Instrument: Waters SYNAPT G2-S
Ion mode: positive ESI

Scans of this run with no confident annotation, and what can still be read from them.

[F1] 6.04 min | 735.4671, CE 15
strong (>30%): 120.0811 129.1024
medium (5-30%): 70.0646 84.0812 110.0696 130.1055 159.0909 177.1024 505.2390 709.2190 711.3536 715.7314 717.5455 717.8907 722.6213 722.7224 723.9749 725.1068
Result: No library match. No formula scored well. The spectrum may be mixed.

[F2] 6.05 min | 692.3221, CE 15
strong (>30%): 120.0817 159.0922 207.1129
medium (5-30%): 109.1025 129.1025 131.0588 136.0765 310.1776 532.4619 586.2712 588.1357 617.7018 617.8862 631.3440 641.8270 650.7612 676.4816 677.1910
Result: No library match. No formula scored well. The spectrum may be mixed.

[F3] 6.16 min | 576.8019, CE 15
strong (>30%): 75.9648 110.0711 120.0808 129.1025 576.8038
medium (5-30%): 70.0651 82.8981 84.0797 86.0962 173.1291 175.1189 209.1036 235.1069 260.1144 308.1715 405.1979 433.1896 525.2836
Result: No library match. No formula scored well. The spectrum may be mixed.

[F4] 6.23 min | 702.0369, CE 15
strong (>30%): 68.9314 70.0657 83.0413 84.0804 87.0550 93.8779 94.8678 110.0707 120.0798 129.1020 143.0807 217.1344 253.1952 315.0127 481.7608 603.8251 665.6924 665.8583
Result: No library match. No formula scored well. The spectrum may be mixed.

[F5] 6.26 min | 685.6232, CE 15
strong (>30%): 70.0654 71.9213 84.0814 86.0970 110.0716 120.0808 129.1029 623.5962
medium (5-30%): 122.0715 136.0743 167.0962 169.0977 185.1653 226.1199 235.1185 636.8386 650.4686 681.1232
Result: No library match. No formula scored well. The spectrum may be mixed.

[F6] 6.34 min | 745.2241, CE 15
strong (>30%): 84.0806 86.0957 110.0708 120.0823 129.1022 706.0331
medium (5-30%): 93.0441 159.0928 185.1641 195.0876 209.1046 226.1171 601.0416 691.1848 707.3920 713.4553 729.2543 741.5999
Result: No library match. No formula scored well. The spectrum may be mixed.

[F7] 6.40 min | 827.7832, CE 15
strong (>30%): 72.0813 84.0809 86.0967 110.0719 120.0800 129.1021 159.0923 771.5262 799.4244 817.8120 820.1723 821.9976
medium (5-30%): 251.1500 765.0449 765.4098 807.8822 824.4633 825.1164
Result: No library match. No formula scored well. The spectrum may be mixed.

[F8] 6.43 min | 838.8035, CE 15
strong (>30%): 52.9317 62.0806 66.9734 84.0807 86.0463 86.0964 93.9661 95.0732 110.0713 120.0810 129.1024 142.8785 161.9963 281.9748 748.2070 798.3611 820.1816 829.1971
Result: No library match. No formula scored well. The spectrum may be mixed.

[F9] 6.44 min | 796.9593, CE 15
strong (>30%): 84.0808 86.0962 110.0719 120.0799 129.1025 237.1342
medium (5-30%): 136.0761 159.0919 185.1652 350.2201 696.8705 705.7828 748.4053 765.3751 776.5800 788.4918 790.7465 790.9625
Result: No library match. No formula scored well. The spectrum may be mixed.

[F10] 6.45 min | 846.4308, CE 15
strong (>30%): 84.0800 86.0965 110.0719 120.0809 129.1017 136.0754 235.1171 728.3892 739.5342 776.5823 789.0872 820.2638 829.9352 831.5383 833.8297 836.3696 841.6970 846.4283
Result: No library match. No formula scored well. The spectrum may be mixed.

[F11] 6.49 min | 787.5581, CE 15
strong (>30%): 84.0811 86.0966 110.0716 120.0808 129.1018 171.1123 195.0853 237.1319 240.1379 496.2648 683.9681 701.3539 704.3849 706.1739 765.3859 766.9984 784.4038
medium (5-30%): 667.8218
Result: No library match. No formula scored well. The spectrum may be mixed.

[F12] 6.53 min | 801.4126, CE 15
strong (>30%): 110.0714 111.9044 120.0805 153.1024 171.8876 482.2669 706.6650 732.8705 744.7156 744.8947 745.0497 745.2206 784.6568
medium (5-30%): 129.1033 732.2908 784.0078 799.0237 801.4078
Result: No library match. No formula scored well. The spectrum may be mixed.

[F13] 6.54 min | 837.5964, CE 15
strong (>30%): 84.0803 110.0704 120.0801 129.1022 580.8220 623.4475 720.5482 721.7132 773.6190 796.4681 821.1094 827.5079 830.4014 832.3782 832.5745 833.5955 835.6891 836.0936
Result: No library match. No formula scored well. The spectrum may be mixed.

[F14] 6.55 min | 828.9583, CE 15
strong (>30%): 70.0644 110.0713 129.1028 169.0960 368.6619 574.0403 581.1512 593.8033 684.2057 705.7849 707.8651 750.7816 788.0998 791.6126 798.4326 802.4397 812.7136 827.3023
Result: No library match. No formula scored well. The spectrum may be mixed.

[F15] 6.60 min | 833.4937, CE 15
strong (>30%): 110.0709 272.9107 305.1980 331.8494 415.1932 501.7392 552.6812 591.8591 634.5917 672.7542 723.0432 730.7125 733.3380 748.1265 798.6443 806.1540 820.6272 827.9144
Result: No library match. No formula scored well. The spectrum may be mixed.

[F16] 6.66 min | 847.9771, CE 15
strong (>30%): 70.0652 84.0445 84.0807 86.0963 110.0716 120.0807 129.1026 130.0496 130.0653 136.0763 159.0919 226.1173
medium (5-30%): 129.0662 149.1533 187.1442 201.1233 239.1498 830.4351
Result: Likely multiply charged ion. Another ion of the same compound would help confirm this. Confidence 0.90. The spectrum may be mixed.

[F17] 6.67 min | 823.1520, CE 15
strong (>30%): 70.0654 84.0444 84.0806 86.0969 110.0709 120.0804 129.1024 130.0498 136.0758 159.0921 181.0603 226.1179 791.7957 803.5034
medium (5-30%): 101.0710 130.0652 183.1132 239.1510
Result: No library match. No formula scored well. The spectrum may be mixed.

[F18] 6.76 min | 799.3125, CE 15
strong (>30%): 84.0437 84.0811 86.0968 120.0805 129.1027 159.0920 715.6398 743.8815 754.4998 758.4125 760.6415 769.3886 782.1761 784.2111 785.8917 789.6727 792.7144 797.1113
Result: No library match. No formula scored well. The spectrum may be mixed.

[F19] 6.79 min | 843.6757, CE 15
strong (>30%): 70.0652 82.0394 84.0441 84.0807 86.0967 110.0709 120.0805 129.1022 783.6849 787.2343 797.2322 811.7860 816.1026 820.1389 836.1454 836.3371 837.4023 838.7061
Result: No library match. No formula scored well. The spectrum may be mixed.

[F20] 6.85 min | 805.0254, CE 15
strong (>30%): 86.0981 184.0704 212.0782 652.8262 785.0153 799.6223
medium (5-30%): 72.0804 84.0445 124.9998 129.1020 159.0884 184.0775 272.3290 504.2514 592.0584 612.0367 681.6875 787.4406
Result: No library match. No formula scored well. The spectrum may be mixed.

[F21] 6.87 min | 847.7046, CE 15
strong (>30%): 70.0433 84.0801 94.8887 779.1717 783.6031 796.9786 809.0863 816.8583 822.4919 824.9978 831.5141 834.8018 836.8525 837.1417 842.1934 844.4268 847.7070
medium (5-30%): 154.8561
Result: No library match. No formula scored well. The spectrum may be mixed.

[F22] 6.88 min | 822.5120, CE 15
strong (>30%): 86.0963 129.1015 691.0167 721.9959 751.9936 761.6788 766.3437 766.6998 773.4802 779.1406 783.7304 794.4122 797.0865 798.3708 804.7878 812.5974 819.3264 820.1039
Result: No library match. No formula scored well. The spectrum may be mixed.

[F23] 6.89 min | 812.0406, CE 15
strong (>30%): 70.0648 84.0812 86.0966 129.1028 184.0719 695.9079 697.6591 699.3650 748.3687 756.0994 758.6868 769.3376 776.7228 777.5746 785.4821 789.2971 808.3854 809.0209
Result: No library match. No formula scored well. The spectrum may be mixed.

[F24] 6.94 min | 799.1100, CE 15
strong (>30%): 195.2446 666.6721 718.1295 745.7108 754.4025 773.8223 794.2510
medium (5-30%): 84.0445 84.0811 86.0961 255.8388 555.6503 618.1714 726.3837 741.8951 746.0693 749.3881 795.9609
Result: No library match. No formula scored well. The spectrum may be mixed.

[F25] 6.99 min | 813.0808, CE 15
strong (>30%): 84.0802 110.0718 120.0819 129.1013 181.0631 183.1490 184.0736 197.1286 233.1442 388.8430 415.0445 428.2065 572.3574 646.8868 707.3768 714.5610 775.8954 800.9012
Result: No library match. No formula scored well. The spectrum may be mixed.
